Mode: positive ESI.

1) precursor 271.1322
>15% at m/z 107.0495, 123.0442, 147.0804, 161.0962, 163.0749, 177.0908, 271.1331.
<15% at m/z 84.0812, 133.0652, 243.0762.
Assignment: Fragments with one fitting formula: 123.0442 C7H7O2+, 107.0495 C7H7O+, 84.0812 C5H10N+. Retention 3.5 min.

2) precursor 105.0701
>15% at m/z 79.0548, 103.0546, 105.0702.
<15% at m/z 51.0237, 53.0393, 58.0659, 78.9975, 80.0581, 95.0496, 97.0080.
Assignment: Composition C8H9+; not identified further. Retention 3.6 min.

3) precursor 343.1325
>15% at m/z 184.0426 [C8H10NO2S+], 343.1313 [C15H23N2O5S+ (precursor)].
<15% at m/z 84.0813, 86.0969 [C5H12N+], 126.0552 [C6H8NO2+], 130.0650 [C9H8N+], 156.0476, 176.0705 [C10H10NO2+], 185.0454, 297.1270 [C14H21N2O3S+ (loss of CH2O2)].
Assignment: Best ion formula, uncertain: C15H23N2O5S+. Retention 3.5 min.

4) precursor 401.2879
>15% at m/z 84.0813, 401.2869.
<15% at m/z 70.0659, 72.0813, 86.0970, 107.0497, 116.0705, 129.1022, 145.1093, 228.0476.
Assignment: Fragments with one fitting formula: 129.1022 C6H13N2O+, 116.0705 C5H10NO2+, 107.0497 C7H7O+, 86.0970 C5H12N+, 84.0813 C5H10N+, 72.0813 C4H10N+. Often a marker: 86.0970 (leucine or isoleucine immonium), 84.0813 (lysine or pipecolate immonium); isomers are possible. Retention 3.5 min.

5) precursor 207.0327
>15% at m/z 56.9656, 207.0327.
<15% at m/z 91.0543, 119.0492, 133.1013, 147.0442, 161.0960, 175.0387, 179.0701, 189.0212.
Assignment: Likely calcium adduct ion: CaC9H11O3+. Retention 3.6 min.

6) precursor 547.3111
>15% at m/z 70.0658 [C4H8N+], 86.0968 [C5H12N+], 110.0714 [C5H8N3+], 116.0708 [C5H10NO2+], 156.0767 [C6H10N3O2+], 178.0861 [C10H12NO2+], 178.1220 [C11H16NO+], 291.1706 [C16H23N2O3+], 319.1640.
<15% at m/z 229.1541 [C11H21N2O3+].
Assignment: C28H43N4O7+; most likely C28H42N4O7 as [M+H]+. No structure assigned. A better scan would help confirm this. Retention 3.6 min.

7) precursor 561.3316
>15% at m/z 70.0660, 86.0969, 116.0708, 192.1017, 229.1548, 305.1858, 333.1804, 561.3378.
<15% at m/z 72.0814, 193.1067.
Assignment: Fragments with one fitting formula: 116.0708 C5H10NO2+, 86.0969 C5H12N+, 72.0814 C4H10N+. Often a marker: 86.0969 (leucine or isoleucine immonium); isomers are possible. Tentative formulas, best first: C34H45N2O5+ 0.49. Retention 3.6 min.

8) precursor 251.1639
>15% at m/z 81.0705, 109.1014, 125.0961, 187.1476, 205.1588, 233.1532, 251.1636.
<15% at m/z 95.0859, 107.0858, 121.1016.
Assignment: Neutral losses: H2O to 233.1532, CH2O2 to 205.1588, CH2O2 + H2O to 187.1476. Fragments with one fitting formula: 125.0961 C8H13O+, 121.1016 C9H13+, 109.1014 C8H13+, 107.0858 C8H11+, 95.0859 C7H11+, 81.0705 C6H9+. Retention 3.5 min.

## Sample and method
Source: Rattus norvegicus
Acquired on: Q Exactive
Extract: methanol-water methanol-water (1:1)
Method: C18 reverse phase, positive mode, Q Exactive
Latitude and longitude as deposited: 42.06 N, 87.67 W
Treatment: control diet
Material: feces
Time: time point 1
Strain: Sprague Dawley
Data set: ONR Primary - Stool and Plasma
